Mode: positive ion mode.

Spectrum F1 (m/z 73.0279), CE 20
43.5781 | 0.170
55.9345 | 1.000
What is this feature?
Ion formula probably C3H5O2+. May be an in-source fragment. Some main peaks are unassigned, so the spectrum may be mixed. RT = 29.6 min

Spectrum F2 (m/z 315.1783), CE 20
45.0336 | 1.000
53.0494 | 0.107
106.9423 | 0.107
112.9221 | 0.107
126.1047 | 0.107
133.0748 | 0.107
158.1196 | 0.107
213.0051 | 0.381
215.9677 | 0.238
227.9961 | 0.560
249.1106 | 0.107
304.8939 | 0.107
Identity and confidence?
Low-mass fragments fit 133.0748 C8H9N2+, 45.0336 C2H5O+. RT = 29.7 min

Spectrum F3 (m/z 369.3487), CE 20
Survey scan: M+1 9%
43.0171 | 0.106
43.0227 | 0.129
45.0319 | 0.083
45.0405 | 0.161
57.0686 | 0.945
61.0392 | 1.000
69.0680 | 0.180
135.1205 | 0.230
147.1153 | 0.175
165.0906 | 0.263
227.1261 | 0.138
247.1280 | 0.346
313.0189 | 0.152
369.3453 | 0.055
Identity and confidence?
Low-mass fragments fit 147.1153 C11H15+, 43.0171 C2H3O+. RT = 29.8 min

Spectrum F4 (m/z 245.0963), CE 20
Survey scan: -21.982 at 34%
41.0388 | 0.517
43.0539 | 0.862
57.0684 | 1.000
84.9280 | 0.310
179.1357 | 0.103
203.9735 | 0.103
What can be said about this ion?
Low-mass fragments fit 43.0539 C3H7+, 41.0388 C3H5+. RT = 29.9 min

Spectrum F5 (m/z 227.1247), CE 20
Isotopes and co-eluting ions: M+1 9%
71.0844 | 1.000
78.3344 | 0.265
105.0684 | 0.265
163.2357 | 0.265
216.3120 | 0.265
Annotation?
Ion formula probably C12H19O4+. This scan alone may not settle the call. Confidence 0.87. RT = 30.0 min.
Ranked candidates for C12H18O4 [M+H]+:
(5-acetyloxy-2,2-dimethylpent-3-ynyl) propanoate, CCC(=O)OCC(C)(C)C#CCOC(C)=O, p=0.04
2-(cyclohexa-1,5-dien-1-ylmethoxy)oxane-3,5-diol, OC1COC(OCC2=CCCC=C2)C(O)C1, p=0.03
(5-acetyloxy-2-bicyclo[2.2.1]heptanyl) propanoate, CCC(=O)OC1CC2CC1CC2OC(C)=O, p=0.03
none of these, p=0.90
Assigned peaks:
71.0844 C5H11+
105.0684 C8H9+

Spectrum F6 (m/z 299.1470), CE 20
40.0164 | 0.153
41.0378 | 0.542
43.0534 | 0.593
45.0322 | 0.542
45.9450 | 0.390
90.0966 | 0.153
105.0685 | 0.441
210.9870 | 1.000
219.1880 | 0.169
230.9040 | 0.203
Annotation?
Low-mass fragments fit 43.0534 C3H7+, 41.0378 C3H5+. The spectrum may be mixed. RT = 30.0 min

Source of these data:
Sample origin: Homo sapiens
MS platform: Bruker TIMS tof MS
Preparation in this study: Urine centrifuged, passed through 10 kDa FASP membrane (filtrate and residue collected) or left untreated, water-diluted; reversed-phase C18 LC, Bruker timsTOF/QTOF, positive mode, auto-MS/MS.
Extract: FASP residue (concentrate)
Material: urine
This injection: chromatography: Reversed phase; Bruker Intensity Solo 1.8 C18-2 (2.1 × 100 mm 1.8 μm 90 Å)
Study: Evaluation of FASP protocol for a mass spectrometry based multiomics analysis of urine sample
